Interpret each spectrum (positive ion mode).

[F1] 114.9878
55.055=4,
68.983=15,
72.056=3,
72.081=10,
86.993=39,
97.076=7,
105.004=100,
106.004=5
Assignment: Reads as magnesium adduct ion (MgC2H3O4+). Retention 1.0 min.

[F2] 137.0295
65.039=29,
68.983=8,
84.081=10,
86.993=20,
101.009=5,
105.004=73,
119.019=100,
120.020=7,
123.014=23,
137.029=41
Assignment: Reads as magnesium adduct ion (MgC2H9O5+). Retention 1.0 min.

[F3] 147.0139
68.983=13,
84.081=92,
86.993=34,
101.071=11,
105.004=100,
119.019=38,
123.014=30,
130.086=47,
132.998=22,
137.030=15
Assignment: Reads as magnesium adduct ion (MgC3H7O5+). Retention 1.0 min.

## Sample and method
Source: Pavona decussata
MS platform: ThermoTM Q-ExactiveTM mass spectrometer
Preparation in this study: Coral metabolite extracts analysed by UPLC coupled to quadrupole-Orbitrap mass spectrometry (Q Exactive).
Material: coral
Title: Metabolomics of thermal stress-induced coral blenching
